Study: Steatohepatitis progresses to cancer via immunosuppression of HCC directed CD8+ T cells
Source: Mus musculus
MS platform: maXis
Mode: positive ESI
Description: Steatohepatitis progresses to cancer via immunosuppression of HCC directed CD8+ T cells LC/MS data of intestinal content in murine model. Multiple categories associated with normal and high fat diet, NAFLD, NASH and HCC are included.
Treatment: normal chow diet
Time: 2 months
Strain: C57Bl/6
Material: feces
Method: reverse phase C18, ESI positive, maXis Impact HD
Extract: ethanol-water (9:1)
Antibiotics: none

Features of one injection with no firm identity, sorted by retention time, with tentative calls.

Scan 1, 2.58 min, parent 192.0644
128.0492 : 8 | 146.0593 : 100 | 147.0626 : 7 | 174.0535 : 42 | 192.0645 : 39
Assigned ions: 174.0535 C10H8NO2+, 146.0593 C9H8NO+, 128.0492 C9H6N+. Likely (2-oxo-2,3-dihydro-1H-indol-3-yl)acetic acid, O=C(O)CC1C(O)=Nc2ccccc21 (C10H9NO3, [M+H]+).
Structure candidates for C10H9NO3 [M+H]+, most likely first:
  (2-oxo-2,3-dihydro-1H-indol-3-yl)acetic acid, O=C(O)CC1C(O)=Nc2ccccc21 0.78
  4-hydroxy-1,2-dihydroquinoline-2-carboxylic acid, O=C(O)C1C=C(O)c2ccccc2N1 0.03
  something else 0.19

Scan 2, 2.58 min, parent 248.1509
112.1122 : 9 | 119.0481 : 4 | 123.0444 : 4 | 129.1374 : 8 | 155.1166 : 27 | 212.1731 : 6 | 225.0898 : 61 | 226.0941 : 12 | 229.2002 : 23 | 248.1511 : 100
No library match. Formula: undetermined. Small ions: 129.1374 C7H17N2+, 112.1122 C7H14N+.

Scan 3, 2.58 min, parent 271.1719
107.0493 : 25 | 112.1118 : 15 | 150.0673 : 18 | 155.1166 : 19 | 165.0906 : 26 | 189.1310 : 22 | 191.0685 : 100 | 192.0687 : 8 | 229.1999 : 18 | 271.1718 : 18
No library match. Formula: undetermined. Small ions: 112.1118 C7H14N+.

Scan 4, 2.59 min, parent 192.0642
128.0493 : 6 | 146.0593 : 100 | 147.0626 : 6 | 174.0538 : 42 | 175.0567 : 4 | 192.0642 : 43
Assigned ions: 174.0538 C10H8NO2+, 146.0593 C9H8NO+, 128.0493 C9H6N+. Likely (2-oxo-2,3-dihydro-1H-indol-3-yl)acetic acid, O=C(O)CC1C(O)=Nc2ccccc21 (C10H9NO3, [M+H]+).
Structure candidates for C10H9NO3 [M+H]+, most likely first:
  (2-oxo-2,3-dihydro-1H-indol-3-yl)acetic acid, O=C(O)CC1C(O)=Nc2ccccc21 0.78
  4-hydroxy-1,2-dihydroquinoline-2-carboxylic acid, O=C(O)C1C=C(O)c2ccccc2N1 0.03
  something else 0.19

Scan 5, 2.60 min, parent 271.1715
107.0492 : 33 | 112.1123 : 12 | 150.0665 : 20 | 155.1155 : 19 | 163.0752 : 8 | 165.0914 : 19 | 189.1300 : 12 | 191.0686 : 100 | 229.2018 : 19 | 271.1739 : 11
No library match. Formula: undetermined.

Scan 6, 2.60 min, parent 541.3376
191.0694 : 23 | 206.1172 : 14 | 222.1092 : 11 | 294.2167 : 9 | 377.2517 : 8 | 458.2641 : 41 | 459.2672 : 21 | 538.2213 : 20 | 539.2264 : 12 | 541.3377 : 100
C30H45N4O5+; most likely C30H44N4O5 as [M+H]+. No structure assigned.

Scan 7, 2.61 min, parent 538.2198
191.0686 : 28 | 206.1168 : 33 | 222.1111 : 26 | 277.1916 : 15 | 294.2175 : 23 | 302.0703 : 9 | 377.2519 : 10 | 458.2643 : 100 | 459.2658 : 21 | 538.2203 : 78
C25H36N3O8S+; most likely C25H35N3O8S as [M+H]+. No structure assigned.

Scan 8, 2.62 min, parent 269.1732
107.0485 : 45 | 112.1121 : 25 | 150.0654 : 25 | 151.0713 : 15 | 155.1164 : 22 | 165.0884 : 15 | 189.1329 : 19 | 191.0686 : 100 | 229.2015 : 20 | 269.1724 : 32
Ion formula probably C15H25O4+. This scan alone may not settle the call. Much of the strong signal is not assigned to this ion.

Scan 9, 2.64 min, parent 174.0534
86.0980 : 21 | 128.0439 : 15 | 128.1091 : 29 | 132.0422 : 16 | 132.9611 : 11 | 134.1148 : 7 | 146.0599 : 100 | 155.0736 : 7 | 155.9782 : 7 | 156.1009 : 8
The ion is C10H8NO2+. This scan alone may not settle the call.
Structure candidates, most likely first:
  (2-oxo-2,3-dihydro-1H-indol-3-yl)acetic acid, O=C(O)CC1C(O)=Nc2ccccc21 as [M+H-H2O]+ 0.07
  N-Phenylmaleimide, O=C1C=CC(=O)N1c1ccccc1 as [M+H]+ 0.03
  something else 0.90

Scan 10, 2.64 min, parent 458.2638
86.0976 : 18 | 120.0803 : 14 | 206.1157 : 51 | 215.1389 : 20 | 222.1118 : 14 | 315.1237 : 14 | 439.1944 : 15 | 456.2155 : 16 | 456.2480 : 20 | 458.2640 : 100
C25H36N3O5+; most likely C25H35N3O5 as [M+H]+. No structure assigned. This scan alone may not settle the call.

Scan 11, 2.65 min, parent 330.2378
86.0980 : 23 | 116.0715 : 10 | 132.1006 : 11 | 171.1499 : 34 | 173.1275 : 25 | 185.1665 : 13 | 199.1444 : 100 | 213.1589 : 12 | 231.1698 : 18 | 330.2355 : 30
Assigned ions: 231.1698 C11H23N2O3+, 199.1444 C10H19N2O2+, 173.1275 C8H17N2O2+, 171.1499 C9H19N2O+. C16H32N3O4+; most likely C16H31N3O4 as [M+H]+. No structure assigned.
Structure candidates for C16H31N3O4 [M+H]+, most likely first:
  Val-Val-Ile, CCC(C)C(NC(=O)C(NC(=O)C(N)C(C)C)C(C)C)C(=O)O 0.08
  CCC(C)C(NC(=O)C(NC(=O)C(C)(C)N)C(C)CC)C(=O)O (in silico) 0.03
  something else 0.89

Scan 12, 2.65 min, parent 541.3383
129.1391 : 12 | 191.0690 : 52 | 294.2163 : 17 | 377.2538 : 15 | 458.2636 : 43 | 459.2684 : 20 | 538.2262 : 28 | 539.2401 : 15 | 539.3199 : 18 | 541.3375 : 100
Ion formula probably C30H45N4O5+. This scan alone may not settle the call.

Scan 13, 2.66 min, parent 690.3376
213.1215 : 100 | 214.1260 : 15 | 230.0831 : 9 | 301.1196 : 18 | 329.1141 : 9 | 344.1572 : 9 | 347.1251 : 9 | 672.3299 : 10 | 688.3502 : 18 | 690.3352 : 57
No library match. Formula: undetermined.

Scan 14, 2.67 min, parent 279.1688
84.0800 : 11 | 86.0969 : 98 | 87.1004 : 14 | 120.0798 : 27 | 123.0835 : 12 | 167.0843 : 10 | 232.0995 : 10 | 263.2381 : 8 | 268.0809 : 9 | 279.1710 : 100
Main product ions: 167.0843 C13H11+, 120.0798 C8H10N+, 86.0969 C5H12N+, 84.0800 C5H10N+. C15H23N2O3+; most likely C15H22N2O3 as [M+H]+. No structure assigned.

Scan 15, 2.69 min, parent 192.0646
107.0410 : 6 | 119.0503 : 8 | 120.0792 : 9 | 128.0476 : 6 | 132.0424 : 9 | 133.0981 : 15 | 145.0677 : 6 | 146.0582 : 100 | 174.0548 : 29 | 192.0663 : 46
C10H10NO3+; most likely C10H9NO3 as [M+H]+. No structure assigned. This scan alone may not settle the call.
Structure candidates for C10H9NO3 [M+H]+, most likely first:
  (2-oxo-2,3-dihydro-1H-indol-3-yl)acetic acid, O=C(O)CC1C(O)=Nc2ccccc21 0.35
  something else 0.65

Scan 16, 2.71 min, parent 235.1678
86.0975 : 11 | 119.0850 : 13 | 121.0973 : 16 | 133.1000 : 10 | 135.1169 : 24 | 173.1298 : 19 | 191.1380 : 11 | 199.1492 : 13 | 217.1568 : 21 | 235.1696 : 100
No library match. Formula: undetermined. Losses from the precursor: H2O to 217.1568. Small ions: 135.1169 C10H15+, 119.0850 C9H11+, 86.0975 C5H12N+. Possible markers: 86.0975 (leucine or isoleucine immonium).

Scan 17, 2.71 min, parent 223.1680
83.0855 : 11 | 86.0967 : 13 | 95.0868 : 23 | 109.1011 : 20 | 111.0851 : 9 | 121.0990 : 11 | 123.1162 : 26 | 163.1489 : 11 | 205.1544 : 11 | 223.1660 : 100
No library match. Formula: undetermined. Small ions: 123.1162 C9H15+, 109.1011 C8H13+, 86.0967 C5H12N+. Possible markers: 86.0967 (leucine or isoleucine immonium).

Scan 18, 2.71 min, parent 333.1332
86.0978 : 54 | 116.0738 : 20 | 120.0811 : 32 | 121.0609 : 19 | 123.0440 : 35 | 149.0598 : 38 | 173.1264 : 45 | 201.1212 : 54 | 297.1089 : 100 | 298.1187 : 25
Reads as calcium adduct ion (CaC12H25N2O6+).

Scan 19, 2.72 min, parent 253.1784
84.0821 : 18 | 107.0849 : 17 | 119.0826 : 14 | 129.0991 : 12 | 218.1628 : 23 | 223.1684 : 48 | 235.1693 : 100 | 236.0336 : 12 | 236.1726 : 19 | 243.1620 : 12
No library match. Formula: undetermined. Losses from the precursor: H2O to 235.1693, CH2O to 223.1684.

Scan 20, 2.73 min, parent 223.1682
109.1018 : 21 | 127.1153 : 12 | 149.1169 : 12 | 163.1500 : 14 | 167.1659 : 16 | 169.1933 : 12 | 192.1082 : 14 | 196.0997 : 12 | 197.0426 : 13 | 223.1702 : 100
Ion formula probably C14H23O2+.

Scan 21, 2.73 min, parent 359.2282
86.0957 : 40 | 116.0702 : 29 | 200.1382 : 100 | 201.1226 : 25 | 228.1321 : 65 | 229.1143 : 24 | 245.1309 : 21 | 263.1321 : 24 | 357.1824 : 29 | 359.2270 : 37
C16H31N4O5+; most likely C16H30N4O5 as [M+H]+. No structure assigned. This scan alone may not settle the call.

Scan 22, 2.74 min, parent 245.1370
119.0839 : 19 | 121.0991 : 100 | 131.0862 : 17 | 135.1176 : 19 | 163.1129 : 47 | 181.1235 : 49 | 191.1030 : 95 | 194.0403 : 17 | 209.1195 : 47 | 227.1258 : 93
Ion formula probably C12H21O5+. This scan alone may not settle the call.

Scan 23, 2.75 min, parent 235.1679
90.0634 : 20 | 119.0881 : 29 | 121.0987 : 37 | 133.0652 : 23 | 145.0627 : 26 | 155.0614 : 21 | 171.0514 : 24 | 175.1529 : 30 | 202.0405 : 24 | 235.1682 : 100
Ion formula probably C15H23O2+. This scan alone may not settle the call. Much of the strong signal is not assigned to this ion.

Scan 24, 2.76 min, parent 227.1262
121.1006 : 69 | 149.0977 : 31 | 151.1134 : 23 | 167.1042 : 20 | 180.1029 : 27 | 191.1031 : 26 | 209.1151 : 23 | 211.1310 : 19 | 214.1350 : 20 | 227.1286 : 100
Assigned ions: 209.1151 C12H17O3+, 121.1006 C9H13+. Ion formula probably C12H19O4+. Much of the strong signal is not assigned to this ion.

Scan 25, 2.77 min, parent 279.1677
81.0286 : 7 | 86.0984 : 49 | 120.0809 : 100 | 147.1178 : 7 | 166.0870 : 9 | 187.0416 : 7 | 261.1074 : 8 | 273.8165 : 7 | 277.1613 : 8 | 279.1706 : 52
Fragments: 166.0870 C9H12NO2+, 120.0809 C8H10N+. Tentatively H-Leu-Phe-OH, CC(C)CC(N)C(=O)NC(Cc1ccccc1)C(=O)O or a related isomer (C15H22N2O3, [M+H]+).
Structure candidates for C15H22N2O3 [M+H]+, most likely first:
  H-Leu-Phe-OH, CC(C)CC(N)C(=O)NC(Cc1ccccc1)C(=O)O 0.15
  something else 0.85

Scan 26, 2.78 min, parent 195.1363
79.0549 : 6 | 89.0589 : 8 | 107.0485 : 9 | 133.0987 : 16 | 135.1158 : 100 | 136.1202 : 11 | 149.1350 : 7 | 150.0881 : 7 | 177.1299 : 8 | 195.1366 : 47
The ion is C12H19O2+. This scan alone may not settle the call.
Structure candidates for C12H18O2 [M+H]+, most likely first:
  C=C(C)C1CC=C(C)C(OC(C)=O)C1 0.23
  3,4,4a,5,6,7,7a,8,9,10-decahydrocyclopenta[i]chromen-2-one, O=C1CCC2CCCC3CCCC32O1 0.09
  C=C1CCC2C(OC(C)=O)C1C2(C)C 0.04
  2-[(1R)-2-pent-2-enylcyclopent-2-en-1-yl]acetic acid, CCC=CCC1=CCCC1CC(=O)O 0.04
  something else 0.60

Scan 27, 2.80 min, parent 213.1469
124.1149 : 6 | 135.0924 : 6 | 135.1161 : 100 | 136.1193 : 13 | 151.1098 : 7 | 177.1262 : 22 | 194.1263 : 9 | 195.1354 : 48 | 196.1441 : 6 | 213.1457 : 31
C12H21O3+; most likely C12H20O3 as [M+H]+. No structure assigned. This scan alone may not settle the call.
Structure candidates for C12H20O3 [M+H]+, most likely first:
  cucurbic acid, CCC=CCC1C(O)CCC1CC(=O)O 0.44
  CCC=CCC1CCC(O)C1CC(=O)O 0.04
  CCCCCC12OC(=O)CC1CCC2O 0.03
  something else 0.49

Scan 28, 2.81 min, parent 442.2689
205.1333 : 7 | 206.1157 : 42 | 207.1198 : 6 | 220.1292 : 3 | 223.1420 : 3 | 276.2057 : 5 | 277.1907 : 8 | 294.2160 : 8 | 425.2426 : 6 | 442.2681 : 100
Fragments: 425.2426 C25H33N2O4+, 294.2160 C16H28N3O2+, 277.1907 C16H25N2O2+, 276.2057 C16H26N3O+, 206.1157 C12H16NO2+, 205.1333 C12H17N2O+. C25H36N3O4+; most likely C25H35N3O4 as [M+H]+. No structure assigned.
Structure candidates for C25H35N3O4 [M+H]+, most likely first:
  NCCCCN(CCCNC(=O)CCc1ccc(O)cc1)C(=O)CCc1ccc(O)cc1 (in silico) 0.11
  O=C(CCc1ccc(O)cc1)NCCCCNCCCNC(=O)CCc1ccc(O)cc1 (in silico) 0.05
  something else 0.84

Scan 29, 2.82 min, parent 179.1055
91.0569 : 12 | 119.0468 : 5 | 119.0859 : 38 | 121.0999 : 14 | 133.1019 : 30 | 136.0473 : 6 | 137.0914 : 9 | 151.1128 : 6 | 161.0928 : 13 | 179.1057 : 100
C11H15O2+; most likely C11H14O2 as [M+H]+. No structure assigned. This scan alone may not settle the call.

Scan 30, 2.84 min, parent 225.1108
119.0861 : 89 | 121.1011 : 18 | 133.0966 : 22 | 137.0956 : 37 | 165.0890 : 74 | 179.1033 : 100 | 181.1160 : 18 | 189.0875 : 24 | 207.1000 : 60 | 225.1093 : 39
Fragments: 165.0890 C10H13O2+, 119.0861 C9H11+. C12H17O4+; most likely C12H16O4 as [M+H]+. No structure assigned.

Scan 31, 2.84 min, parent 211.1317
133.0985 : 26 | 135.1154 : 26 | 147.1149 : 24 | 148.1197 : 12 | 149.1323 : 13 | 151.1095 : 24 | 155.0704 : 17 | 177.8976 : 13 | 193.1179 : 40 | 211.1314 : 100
Assigned ions: 155.0704 C8H11O3+, 149.1323 C11H17+, 147.1149 C11H15+, 135.1154 C10H15+. The ion is C12H19O3+.

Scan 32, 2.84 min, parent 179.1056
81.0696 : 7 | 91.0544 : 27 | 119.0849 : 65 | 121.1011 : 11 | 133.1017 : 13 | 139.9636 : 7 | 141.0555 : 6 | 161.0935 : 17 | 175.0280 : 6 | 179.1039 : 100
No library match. Ranked ion formulas (unconfirmed): C11H15O2+, score 0.91. If C11H15O2+: main product ions: 133.1017 C10H13+, 121.1011 C9H13+, 119.0849 C9H11+, 91.0544 C7H7+. Losses from the precursor: C2H4O2 to 119.0849.

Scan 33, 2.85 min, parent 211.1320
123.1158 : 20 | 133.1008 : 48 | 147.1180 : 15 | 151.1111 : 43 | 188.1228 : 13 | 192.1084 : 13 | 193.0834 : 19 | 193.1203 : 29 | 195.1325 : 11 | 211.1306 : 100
Main product ions: 193.1203 C12H17O2+, 151.1111 C10H15O+, 133.1008 C10H13+. The ion is C12H19O3+.

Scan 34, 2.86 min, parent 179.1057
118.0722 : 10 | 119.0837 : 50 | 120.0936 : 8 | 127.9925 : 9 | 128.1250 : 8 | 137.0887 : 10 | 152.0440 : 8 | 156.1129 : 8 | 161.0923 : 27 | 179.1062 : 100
C11H15O2+; most likely C11H14O2 as [M+H]+. No structure assigned.
